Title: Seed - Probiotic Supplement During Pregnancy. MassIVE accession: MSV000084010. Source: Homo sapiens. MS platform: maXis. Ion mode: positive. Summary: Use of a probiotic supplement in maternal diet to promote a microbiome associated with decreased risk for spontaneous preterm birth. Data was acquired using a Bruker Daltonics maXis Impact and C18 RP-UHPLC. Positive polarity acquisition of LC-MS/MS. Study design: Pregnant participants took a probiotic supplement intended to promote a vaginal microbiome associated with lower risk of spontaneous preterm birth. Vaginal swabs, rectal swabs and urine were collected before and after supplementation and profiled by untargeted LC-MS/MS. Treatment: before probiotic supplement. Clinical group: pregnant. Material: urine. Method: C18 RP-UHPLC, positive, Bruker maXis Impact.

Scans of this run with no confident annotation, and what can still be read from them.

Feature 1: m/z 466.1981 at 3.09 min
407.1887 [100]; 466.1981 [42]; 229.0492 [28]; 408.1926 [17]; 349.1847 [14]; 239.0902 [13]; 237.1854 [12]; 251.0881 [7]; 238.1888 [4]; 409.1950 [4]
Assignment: Ion formula probably C25H28N3O6+.

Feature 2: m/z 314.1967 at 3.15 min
127.1117 [100] C8H15O+ loss of C8H13NO4; 155.1068 [54] C9H15O2+ loss of C7H13NO3; 85.0284 [38] C4H5O2+; 157.0502 [24] C7H9O4+ loss of C9H19NO; 314.1979 [19] precursor; 93.0702 [19] C7H9+; 144.1021 [15] C7H14NO2+ loss of C9H14O3; 111.0798 [11] C7H11O+; 257.1377 [8]; 109.1013 [7] C8H13+
Assignment: C16H28NO5+; most likely C16H27NO5 as [M+H]+. No structure assigned. Estimated probability 0.78.

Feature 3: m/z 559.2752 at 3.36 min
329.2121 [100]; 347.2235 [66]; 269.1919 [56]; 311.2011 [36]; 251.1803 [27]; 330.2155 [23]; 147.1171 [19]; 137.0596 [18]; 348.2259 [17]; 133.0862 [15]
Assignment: C27H43O12+; most likely C27H42O12 as [M+H]+. No structure assigned.

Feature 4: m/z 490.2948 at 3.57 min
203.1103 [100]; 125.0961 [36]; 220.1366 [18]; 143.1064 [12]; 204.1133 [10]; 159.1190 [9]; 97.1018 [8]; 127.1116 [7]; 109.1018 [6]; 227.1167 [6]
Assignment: By mass alone: 143.1064 C8H15O2+, 127.1116 C8H15O+, 125.0961 C8H13O+, 109.1018 C8H13+, 97.1018 C7H13+.

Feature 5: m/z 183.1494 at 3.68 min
72.0812 [100] C4H10N+ loss of C6H9NO; 148.0540 [15]; 163.0752 [14]
Assignment: Ion formula probably C10H19N2O+. Estimated probability 0.88.

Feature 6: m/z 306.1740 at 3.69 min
147.1170 [100] C11H15+ loss of C3H13NO4S; 175.1121 [43] C12H15O+ loss of C2H13NO3S; 165.1269 [35] C11H17O+ loss of C3H11NO3S; 193.1223 [32] C12H17O2+ loss of C2H11NO2S; 157.1009 [30] C12H13+ loss of C2H15NO4S; 119.0860 [26] C9H11+ loss of C5H17NO4S; 143.0525 [18] C7H11OS+ loss of C7H17NO3; 180.1023 [15]; 123.1165 [15] C9H15+ loss of C5H13NO4S; 133.1015 [14] C10H13+ loss of C4H15NO4S
Assignment: C14H28NO4S+; most likely C14H24O4S as [M+NH4]+. No structure assigned. Estimated probability 0.73.

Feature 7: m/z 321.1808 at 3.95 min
150.0917 [100] C9H12NO+ loss of C8H13NO3; 108.0810 [67] C7H10N+; 136.0757 [63] C8H10NO+ loss of C9H15NO3; 168.1015 [61] C9H14NO2+ loss of C8H11NO2; 178.0873 [36] C10H12NO2+ loss of C7H13NO2; 126.0918 [26] C7H12NO+ loss of C10H13NO3; 196.0950 [25]; 83.0854 [14] C6H11+; 275.1743 [9]; 169.1067 [9]
Assignment: C17H25N2O4+; most likely C17H24N2O4 as [M+H]+. No structure assigned. Estimated probability 0.89.

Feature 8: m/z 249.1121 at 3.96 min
85.0282 [100] C4H5O2+ loss of C10H12O2; 187.1128 [56] C13H15O+ loss of CH2O3; 147.0821 [47]; 186.1039 [43] C13H14O+•; 143.0851 [36] C11H11+ loss of C3H6O4; 159.1176 [35] C12H15+ loss of C2H2O4; 173.0957 [32] C12H13O+ loss of C2H4O3; 145.1006 [25] C11H13+ loss of C3H4O4; 144.0932 [25] C11H12+•; 135.0812 [24] C9H11O+ loss of C5H6O3
Assignment: Ion formula probably C14H17O4+. Estimated probability 0.57.
Ranked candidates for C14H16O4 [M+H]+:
Gelastatin B, CC=CC=CC=C1C=C(CCC(=O)O)C(=O)OC1: 22%
Dykellic acid, C=C1C=C(CCC(=O)O)C(=O)OC1C=CC=CC: 6%
something else: 72%

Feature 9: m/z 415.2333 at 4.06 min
149.0236 [100] C8H5O3+; 135.1174 [15] C10H15+; 274.1425 [14]; 107.0860 [9] C8H11+; 203.1784 [8]; 119.0849 [7] C9H11+; 189.0550 [7] C11H9O3+; 149.1319 [6] C11H17+; 147.1178 [6] C11H15+; 221.1884 [6]
Assignment: Ion formula probably C21H35O8+. Estimated probability 0.53.

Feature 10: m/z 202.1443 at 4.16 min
114.1280 [100] C7H16N+ loss of C3H4O3; 115.0555 [31]; 159.1163 [11]; 143.0482 [11]; 105.0708 [10] C8H9+ loss of C2H11NO3; 91.0555 [7]; 128.0643 [6]; 116.0583 [6]; 131.0847 [6]; 115.1341 [6]
Assignment: Ion formula probably C10H20NO3+. This spectrum alone may not be enough to confirm it. Estimated probability 0.69.
Ranked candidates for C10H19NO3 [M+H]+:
N-Acetylaminooctanoic acid, CCCCCCC(NC(C)=O)C(=O)O: 46%
something else: 54%

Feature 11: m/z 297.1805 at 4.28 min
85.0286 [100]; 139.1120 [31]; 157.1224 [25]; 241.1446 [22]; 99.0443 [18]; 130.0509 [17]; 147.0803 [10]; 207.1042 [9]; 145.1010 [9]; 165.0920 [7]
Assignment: By mass alone: 157.1224 C9H17O2+, 147.0803 C10H11O+, 145.1010 C11H13+, 139.1120 C9H15O+, 99.0443 C5H7O2+, 85.0286 C4H5O2+. Ranked ion formulas (unconfirmed): C15H25N2O4+ (57% of fragment height).

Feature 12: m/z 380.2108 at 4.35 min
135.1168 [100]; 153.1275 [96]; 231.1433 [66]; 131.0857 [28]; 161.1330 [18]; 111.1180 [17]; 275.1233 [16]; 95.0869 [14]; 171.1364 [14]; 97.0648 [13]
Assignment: By mass alone: 161.1330 C12H17+, 153.1275 C10H17O+, 135.1168 C10H15+, 131.0857 C10H11+, 97.0648 C6H9O+.

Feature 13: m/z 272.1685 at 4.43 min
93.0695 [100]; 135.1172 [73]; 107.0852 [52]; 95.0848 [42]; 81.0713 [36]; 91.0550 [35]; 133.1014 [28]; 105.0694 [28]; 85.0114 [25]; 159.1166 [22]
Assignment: By mass alone: 135.1172 C10H15+, 107.0852 C8H11+.

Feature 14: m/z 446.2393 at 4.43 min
135.1173 [100] C10H15+; 189.1635 [99] C14H21+; 107.0857 [63] C8H11+; 93.0703 [57] C7H9+; 133.1019 [56] C10H13+; 147.1172 [56] C11H15+; 121.1017 [55] C9H13+; 175.1488 [52] C13H19+; 119.0857 [49] C9H11+; 191.1423 [37]
Assignment: C21H36NO9+; most likely C21H32O9 as [M+NH4]+. No structure assigned. Estimated probability 0.90.

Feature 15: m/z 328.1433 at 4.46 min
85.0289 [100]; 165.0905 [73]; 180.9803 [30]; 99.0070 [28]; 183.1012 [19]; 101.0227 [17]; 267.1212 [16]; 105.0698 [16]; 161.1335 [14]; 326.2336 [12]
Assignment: By mass alone: 105.0698 C8H9+, 85.0289 C4H5O2+.

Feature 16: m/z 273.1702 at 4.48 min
159.1167 [100] C12H15+ loss of C2H10O5; 135.1170 [81] C10H15+ loss of C4H10O5; 195.1379 [81] C12H19O2+ loss of C2H6O3; 149.1336 [65] C11H17+ loss of C3H8O5; 177.1277 [57] C12H17O+ loss of C2H8O4; 133.1017 [56] C10H13+ loss of C4H12O5; 131.0863 [52] C10H11+ loss of C4H14O5; 95.0861 [45] C7H11+ loss of C7H14O5; 212.1075 [42]; 93.0699 [41] C7H9+ loss of C7H16O5
Assignment: A weak lead: FA 14:2;O3, C14H24O5, [M+H]+. Estimated probability 0.56.

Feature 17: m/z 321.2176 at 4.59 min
196.1336 [100] C11H18NO2+ loss of C7H11NO; 136.1122 [76] C9H14N+ loss of C9H15NO3; 99.0440 [17] C5H7O2+; 197.1368 [16]; 261.1968 [15] C16H25N2O+ loss of C2H4O2; 178.1253 [13]; 119.0855 [11] C9H11+; 121.0991 [10]; 133.0997 [9]; 122.0960 [8] C8H12N+ loss of C10H17NO3
Assignment: Ion formula probably C18H29N2O3+. Estimated probability 0.81.

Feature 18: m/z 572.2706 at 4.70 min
197.0813 [100] C10H13O4+; 198.0837 [11]; 257.1575 [11]; 299.2375 [7] C21H31O+; 274.1835 [6]; 301.2534 [5] C21H33O+; 141.0179 [5] C6H5O4+; 229.1262 [4]
Assignment: C27H42NO12+; most likely C27H38O12 as [M+NH4]+. No structure assigned. Estimated probability 0.74.

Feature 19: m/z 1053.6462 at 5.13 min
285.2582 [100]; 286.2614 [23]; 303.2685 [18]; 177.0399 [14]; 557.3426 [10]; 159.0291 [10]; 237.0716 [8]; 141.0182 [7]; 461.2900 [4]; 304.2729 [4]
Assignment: By mass alone: 159.0291 C6H7O5+, 141.0182 C6H5O4+.

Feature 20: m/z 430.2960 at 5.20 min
337.2517 [100]; 412.2856 [68] C26H38NO3+ loss of H2O; 159.1178 [39] C12H15+; 355.2647 [36] C24H35O2+ loss of C2H5NO2; 213.1652 [30]; 158.0815 [28] C7H12NO3+; 338.2560 [28]; 319.2406 [26]; 227.1790 [25] C17H23+; 199.1474 [24]
Assignment: The ion is C26H40NO4+. Likely class: Steroids and steroid derivatives. Estimated probability 0.99.

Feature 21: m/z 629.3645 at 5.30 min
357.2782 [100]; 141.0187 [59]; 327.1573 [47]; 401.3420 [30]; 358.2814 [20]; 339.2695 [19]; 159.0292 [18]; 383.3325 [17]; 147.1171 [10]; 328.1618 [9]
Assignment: By mass alone: 159.0292 C6H7O5+, 147.1171 C11H15+, 141.0187 C6H5O4+.

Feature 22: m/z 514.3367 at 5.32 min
285.2575 [100] C21H33+; 283.2428 [41]; 301.2522 [31] C21H33O+; 141.0186 [28] C6H5O4+; 149.1324 [26] C11H17+; 161.1322 [24] C12H17+; 189.1641 [24] C14H21+; 301.2146 [23]; 175.1475 [22] C13H19+; 163.1479 [21] C12H19+
Assignment: [M+NH4]+ of C27H44O8; a weak lead is Pregnanediol glucuronide, CC(O)C1CCC2C3CCC4CC(OC5OC(C(=O)O)C(O)C(O)C5O)CCC4(C)C3CCC12C or something close to it. Estimated probability 0.53.
Ranked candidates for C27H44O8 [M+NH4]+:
Pregnanediol glucuronide, CC(O)C1CCC2C3CCC4CC(OC5OC(C(=O)O)C(O)C(O)C5O)CCC4(C)C3CCC12C: 53%
CC(O)C1CCC2C3CCC4CC(OC5C(O)OC(C(=O)O)C(O)C5O)CCC4(C)C3CCC12C: 4%
CC1CC2CC(OC3OC(C(=O)O)C(O)C(O)C3O)CCC2(C)C2CCC3(C)C(CCC3(C)O)C12: 3%
CC(OC1OC(C(=O)O)C(O)C(O)C1O)C1CCC2C3CCC4CC(O)CCC4(C)C3CCC12C (in silico): 3%
something else: 37%

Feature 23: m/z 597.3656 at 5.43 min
180.1028 [100] C10H14NO2+; 181.1049 [15]; 367.2999 [13] C26H39O+; 305.1886 [6]; 368.2985 [6]
Assignment: Tentatively Stercobilinogen, CCC1C(=O)NC(Cc2[nH]c(Cc3[nH]c(CC4NC(=O)C(C)C4CC)c(C)c3CCC(=O)O)c(CCC(=O)O)c2C)C1C (C33H48N4O6, [M+H]+). Likely class: Tetrapyrroles and derivatives. Estimated probability 0.68.
Ranked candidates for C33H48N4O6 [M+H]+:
Stercobilinogen, CCC1C(=O)NC(Cc2[nH]c(Cc3[nH]c(CC4NC(=O)C(C)C4CC)c(C)c3CCC(=O)O)c(CCC(=O)O)c2C)C1C: 68%
something else: 32%

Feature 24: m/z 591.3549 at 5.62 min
397.3102 [100] C27H41O2+ loss of C6H10O7; 398.3136 [19]; 415.3202 [17] C27H43O3+ loss of C6H8O6; 141.0187 [16] C6H5O4+; 379.3019 [14]; 399.3193 [8]; 261.2219 [7] C18H29O+; 159.0287 [7] C6H7O5+; 173.0981 [6]; 416.3261 [5]
Assignment: Ion formula probably C33H51O9+. Likely class: Steroids and steroid derivatives. Estimated probability 0.72.

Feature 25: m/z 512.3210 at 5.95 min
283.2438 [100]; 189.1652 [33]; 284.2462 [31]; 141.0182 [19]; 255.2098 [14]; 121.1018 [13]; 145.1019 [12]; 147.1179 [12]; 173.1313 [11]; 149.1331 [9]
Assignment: By mass alone: 149.1331 C11H17+, 141.0182 C6H5O4+, 121.1018 C9H13+.

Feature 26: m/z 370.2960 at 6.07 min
99.0446 [100] C5H7O2+; 370.2953 [24] precursor; 311.2202 [8]; 83.0867 [7]; 97.1006 [7] C7H13+; 158.1179 [6] C8H16NO2+; 85.0288 [5] C4H5O2+
Assignment: C21H40NO4+; most likely C21H40NO4 as [M]+. No structure assigned. Likely class: Fatty Acyls. Estimated probability 0.79.

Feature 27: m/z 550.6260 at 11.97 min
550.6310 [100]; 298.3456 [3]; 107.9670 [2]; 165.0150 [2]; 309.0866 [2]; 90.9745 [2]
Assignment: Likely inorganic or metal-containing ion. This scan alone may not settle the call. Estimated probability 0.78.
